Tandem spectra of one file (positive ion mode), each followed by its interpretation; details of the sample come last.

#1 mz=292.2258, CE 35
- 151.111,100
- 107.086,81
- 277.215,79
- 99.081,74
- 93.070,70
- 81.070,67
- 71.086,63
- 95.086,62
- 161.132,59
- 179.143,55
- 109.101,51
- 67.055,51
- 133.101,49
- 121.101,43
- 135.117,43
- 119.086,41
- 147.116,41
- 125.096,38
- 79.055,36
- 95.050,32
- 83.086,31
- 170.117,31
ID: Ion formula probably C18H30NO2+. The call may need more than this one scan. The spectrum may be mixed. Observed at 1.9 min.
Fragment ions: m/z 67.055 C5H7+ | m/z 71.086 C5H11+ | m/z 79.055 C6H7+ | m/z 81.070 C6H9+ | m/z 83.086 C6H11+ | m/z 93.070 C7H9+ | m/z 95.050 C6H7O+ | m/z 95.086 C7H11+ | m/z 99.081 C6H11O+ | m/z 107.086 C8H11+ | m/z 109.101 C8H13+ | m/z 119.086 C9H11+ | m/z 121.101 C9H13+ | m/z 125.096 C8H13O+ | m/z 133.101 C10H13+ | m/z 135.117 C10H15+ | m/z 147.116 C11H15+ | m/z 151.111 C10H15O+ | m/z 161.132 C12H17+ | m/z 170.117 C9H16NO2+ | m/z 179.143 C12H19O+

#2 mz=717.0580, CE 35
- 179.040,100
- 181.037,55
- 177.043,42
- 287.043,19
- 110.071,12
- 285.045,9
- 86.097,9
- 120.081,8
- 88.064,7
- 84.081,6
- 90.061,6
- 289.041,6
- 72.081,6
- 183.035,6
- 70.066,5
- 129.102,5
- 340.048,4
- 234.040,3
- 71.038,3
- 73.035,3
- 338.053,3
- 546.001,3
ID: Fragments with one fitting formula: 120.081 C8H10N+, 86.097 C5H12N+, 84.081 C5H10N+, 72.081 C4H10N+, 70.066 C4H8N+. No formula scored well. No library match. Observed at 7.0 min.

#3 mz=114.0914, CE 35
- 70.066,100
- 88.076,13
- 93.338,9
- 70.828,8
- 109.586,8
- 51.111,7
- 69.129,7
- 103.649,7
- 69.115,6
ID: Ion C6H12NO+, likely [M+H]+ of C6H11NO; structure open. The spectrum may be mixed. Observed at 7.2 min.
Fragment ions: m/z 70.066 C4H8N+ | m/z 88.076 C4H10NO+
Ranked candidates for C6H13NO2 [M+H-H2O]+: 4-(2-Hydroxyethyl)morpholine, OCCN1CCOCC1 0.16 | not listed 0.84

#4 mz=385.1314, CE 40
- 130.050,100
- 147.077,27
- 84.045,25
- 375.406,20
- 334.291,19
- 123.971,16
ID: Ion C13H22N4NaO8+, likely [M+Na]+ of C13H22N4O8; structure open. This ion alone may not settle the call. The spectrum may be mixed. Observed at 7.7 min.
Fragment ions: m/z 84.045 C4H6NO+ | m/z 130.050 C5H8NO3+ | m/z 147.077 C5H11N2O3+

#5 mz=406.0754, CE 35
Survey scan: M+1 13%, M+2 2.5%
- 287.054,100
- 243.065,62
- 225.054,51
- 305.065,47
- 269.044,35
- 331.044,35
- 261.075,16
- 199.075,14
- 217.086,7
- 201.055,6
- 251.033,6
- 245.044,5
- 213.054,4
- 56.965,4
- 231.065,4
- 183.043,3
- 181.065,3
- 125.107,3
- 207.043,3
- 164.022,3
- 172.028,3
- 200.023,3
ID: Precursor loses C2H5NO2 to 331.044. Formula candidates: C18H16NO10+, score 0.65. The first would be C18H12O10 as [M+NH4]+. Assuming C18H16NO10+: main product ions: 331.044 C16H11O8+, 305.065 C15H13O7+, 287.054 C15H11O6+, 269.044 C15H9O5+, 261.075 C14H13O5+, 245.044 C13H9O5+, 243.065 C14H11O4+, 225.054 C14H9O3+, 217.086 C13H13O3+, 201.055 C12H9O3+, 199.075 C13H11O2+. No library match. Observed at 7.9 min.

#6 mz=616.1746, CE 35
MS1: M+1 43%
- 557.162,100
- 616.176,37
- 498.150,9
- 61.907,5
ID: Formula candidates: C28H30N3O13+, score 0.15. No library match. Observed at 8.8 min.

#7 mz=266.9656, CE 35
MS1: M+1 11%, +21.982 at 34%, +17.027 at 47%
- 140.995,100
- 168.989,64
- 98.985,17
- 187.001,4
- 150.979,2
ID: [M+H]+ of C3H8O10P2, probably 2,3-Bisphosphoglyceric acid, O=C(O)C(COP(=O)(O)O)OP(=O)(O)O. Class: Organic phosphonic acids and derivatives. Observed at 10.8 min.
Fragment ions: m/z 98.985 H4O4P+ | m/z 140.995 C2H6O5P+ | m/z 168.989 C3H6O6P+
Ranked candidates for C3H8O10P2 [M+H]+: 2,3-Bisphosphoglyceric acid, O=C(O)C(COP(=O)(O)O)OP(=O)(O)O 0.76 | 1,3-Bisphosphoglyceric acid, O=C(OP(=O)(O)O)C(O)COP(=O)(O)O 0.09 | (1,2-dihydroxy-3-oxo-3-phosphonooxypropyl)phosphonic acid, O=C(OP(=O)(O)O)C(O)C(O)P(=O)(O)O 0.03 | not listed 0.12

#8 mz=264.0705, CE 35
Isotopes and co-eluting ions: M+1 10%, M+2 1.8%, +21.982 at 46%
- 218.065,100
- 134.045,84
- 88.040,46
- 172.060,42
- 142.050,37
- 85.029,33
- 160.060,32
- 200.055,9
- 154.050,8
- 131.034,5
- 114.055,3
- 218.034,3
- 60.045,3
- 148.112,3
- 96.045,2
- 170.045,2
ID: Tentatively 2-[bis(carboxymethyl)amino]pentanedioic acid, O=C(O)CCC(C(=O)O)N(CC(=O)O)CC(=O)O (C9H13NO8, [M+H]+). Observed at 11.0 min.
Fragment ions: m/z 85.029 C4H5O2+ | m/z 88.040 C3H6NO2+ | m/z 131.034 C5H7O4+ | m/z 134.045 C4H8NO4+ | m/z 142.050 C6H8NO3+ | m/z 154.050 C7H8NO3+ | m/z 160.060 C6H10NO4+ | m/z 172.060 C7H10NO4+ | m/z 200.055 C8H10NO5+ | m/z 218.065 C8H12NO6+
Ranked candidates for C9H13NO8 [M+H]+: 2-[bis(carboxymethyl)amino]pentanedioic acid, O=C(O)CCC(C(=O)O)N(CC(=O)O)CC(=O)O 0.53 | 2-[bis(formyloxymethyl)amino]pentanedioic acid, O=COCN(COC=O)C(CCC(=O)O)C(=O)O 0.05 | not listed 0.42

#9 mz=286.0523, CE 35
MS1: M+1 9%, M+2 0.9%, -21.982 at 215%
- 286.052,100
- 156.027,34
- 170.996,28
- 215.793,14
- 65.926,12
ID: Ion formula probably C9H13NNaO8+. Observed at 11.0 min.

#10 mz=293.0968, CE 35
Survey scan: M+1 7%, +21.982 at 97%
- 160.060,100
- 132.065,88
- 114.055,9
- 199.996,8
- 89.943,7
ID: [M+H]+ of C10H16N2O8; probably EDTA, O=C(O)CN(CCN(CC(=O)O)CC(=O)O)CC(=O)O or a near isomer. Observed at 12.7 min.
Fragment ions: m/z 114.055 C5H8NO2+ | m/z 132.065 C5H10NO3+ | m/z 160.060 C6H10NO4+
Ranked candidates for C10H16N2O8 [M+H]+: EDTA, O=C(O)CN(CCN(CC(=O)O)CC(=O)O)CC(=O)O 0.47 | not listed 0.53

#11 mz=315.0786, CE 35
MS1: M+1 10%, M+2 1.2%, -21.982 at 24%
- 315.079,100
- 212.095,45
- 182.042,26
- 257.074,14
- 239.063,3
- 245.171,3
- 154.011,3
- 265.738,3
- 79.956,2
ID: The ion is C10H16N2NaO8+. Observed at 13.2 min.

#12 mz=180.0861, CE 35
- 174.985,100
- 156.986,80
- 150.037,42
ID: Ion formula probably C6H14NO5+. Some main peaks are unassigned, so the spectrum may be mixed. The spectrum may be mixed. Observed at 18.2 min.

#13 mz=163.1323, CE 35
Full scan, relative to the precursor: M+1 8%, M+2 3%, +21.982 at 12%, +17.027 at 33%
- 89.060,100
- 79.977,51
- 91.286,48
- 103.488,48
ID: The ion is C8H19O3+. This scan alone may not settle the call. Some main peaks are unassigned, so the spectrum may be mixed. Observed at 25.8 min.

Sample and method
Species: Mus musculus
Mass spectrometer: Thermo Q Exactive Orbitrap
Treatment: 13C-glucose infusion of dam for 3 hours
Material: maternal serum
Time: embryonic day 12
Genotype: wild type dam
Health: normal pregnancy (euglycemic)
This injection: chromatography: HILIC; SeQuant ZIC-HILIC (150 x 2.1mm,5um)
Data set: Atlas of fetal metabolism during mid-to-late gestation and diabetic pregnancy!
